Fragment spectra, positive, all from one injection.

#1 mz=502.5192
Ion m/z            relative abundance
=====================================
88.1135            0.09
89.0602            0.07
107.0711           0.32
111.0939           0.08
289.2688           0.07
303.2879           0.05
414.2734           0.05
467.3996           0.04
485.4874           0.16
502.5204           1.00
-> By mass alone: 107.0711 C4H11O3+, 89.0602 C4H9O2+. Often a marker: 89.0602 (polyethylene glycol unit); isomers are possible. Retention 8.3 min.

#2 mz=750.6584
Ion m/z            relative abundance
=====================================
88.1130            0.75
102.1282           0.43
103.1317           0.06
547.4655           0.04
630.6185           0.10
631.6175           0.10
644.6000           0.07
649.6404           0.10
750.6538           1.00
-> Tentative composition C46H88NO6+. A better scan would help confirm this. Retention 8.4 min.

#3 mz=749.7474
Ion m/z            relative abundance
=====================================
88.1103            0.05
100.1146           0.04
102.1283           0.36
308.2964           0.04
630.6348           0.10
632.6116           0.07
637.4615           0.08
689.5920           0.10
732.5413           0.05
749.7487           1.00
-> By mass alone: 102.1283 C6H16N+. Candidate ion formulas, none certain: C48H97N2O3+ 0.12. Retention 8.5 min.

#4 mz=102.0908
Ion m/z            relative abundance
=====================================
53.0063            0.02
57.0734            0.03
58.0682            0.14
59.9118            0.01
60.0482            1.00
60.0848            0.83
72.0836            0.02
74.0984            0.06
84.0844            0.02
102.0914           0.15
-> Tentative composition C5H12NO+. Retention 8.5 min.

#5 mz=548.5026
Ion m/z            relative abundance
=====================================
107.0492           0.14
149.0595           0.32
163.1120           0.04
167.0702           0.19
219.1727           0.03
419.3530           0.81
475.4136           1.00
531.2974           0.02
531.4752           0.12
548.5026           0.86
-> Mass differences fit NH3 to 531.4752. Likely Irganox 1076, CCCCCCCCCCCCCCCCCCOC(=O)CCc1cc(C(C)(C)C)c(O)c(C(C)(C)C)c1 or a close isomer (C35H62O3, [M+NH4]+). Likely class: Fatty Acyls. Retention 8.5 min.
Possible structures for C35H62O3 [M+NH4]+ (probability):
  Irganox 1076, CCCCCCCCCCCCCCCCCCOC(=O)CCc1cc(C(C)(C)C)c(O)c(C(C)(C)C)c1 0.39
  octadecyl 3-(2,3-ditert-butyl-4-hydroxyphenyl)propanoate, CCCCCCCCCCCCCCCCCCOC(=O)CCc1ccc(O)c(C(C)(C)C)c1C(C)(C)C 0.03
  something else 0.58

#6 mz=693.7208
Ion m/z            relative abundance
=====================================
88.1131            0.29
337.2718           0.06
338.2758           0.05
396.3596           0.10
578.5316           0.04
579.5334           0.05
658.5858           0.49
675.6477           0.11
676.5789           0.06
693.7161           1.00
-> Reads as inorganic or metal-containing ion. A better scan would help confirm this. Retention 8.6 min.

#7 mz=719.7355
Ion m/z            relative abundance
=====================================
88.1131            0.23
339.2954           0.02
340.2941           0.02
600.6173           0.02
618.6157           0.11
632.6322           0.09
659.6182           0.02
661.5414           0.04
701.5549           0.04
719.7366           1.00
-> By mass alone: 88.1131 C5H14N+. Candidate ion formulas, none certain: C47H95N2O2+ 0.12. Retention 8.6 min.

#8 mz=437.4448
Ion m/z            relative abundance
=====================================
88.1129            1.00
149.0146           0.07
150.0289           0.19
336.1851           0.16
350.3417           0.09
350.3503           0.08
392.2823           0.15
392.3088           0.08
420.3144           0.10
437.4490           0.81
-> By mass alone: 88.1129 C5H14N+. Candidate ion formulas, none certain: C28H57N2O+ 0.11. Retention 8.7 min.

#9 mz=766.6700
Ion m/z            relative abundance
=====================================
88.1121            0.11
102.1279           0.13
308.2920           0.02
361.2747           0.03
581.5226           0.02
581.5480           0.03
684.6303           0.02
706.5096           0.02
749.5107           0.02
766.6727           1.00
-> By mass alone: 102.1279 C6H16N+, 88.1121 C5H14N+. Retention 8.8 min.

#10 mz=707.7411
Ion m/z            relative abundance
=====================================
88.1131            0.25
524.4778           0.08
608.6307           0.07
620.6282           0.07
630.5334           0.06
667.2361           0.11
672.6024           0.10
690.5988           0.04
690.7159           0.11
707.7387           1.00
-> Mass differences fit NH3 to 690.7159. By mass alone: 88.1131 C5H14N+. Retention 8.8 min.

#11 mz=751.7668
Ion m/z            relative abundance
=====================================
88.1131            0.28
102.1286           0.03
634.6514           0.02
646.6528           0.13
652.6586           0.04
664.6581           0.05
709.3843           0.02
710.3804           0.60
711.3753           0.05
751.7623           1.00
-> By mass alone: 102.1286 C6H16N+, 88.1131 C5H14N+. Retention 9.0 min.

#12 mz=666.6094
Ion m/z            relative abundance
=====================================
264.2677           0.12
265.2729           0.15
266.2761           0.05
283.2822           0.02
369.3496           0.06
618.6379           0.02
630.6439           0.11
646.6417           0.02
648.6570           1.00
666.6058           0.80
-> Tentative composition C45H78NO2+. What was isolated is the M+2 isotope of that ion. Retention 9.1 min.

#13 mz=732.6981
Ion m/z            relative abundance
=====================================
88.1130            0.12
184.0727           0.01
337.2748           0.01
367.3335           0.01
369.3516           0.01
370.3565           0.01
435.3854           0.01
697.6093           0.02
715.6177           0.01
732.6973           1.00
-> By mass alone: 88.1130 C5H14N+. Candidate ion formulas, none certain: C46H90N3O3+ 0.10. Retention 9.2 min.

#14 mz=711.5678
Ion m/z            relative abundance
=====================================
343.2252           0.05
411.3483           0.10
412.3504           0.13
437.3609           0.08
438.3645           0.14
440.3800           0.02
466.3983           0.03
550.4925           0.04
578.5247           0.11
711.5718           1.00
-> Tentative composition C47H76NaO3+. This ion alone may not settle the call. Retention 9.2 min.

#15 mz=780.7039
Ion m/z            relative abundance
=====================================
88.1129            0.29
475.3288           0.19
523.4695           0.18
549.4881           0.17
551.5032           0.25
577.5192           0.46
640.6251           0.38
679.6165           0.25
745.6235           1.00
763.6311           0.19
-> Composition C48H94NO6+; not identified further. Retention 9.2 min.

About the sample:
Sample origin: Homo sapiens
Material: plasma
Method: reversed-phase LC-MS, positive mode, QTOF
Treatment: peak exercise
Clinical group: scleroderma with PAH
Study: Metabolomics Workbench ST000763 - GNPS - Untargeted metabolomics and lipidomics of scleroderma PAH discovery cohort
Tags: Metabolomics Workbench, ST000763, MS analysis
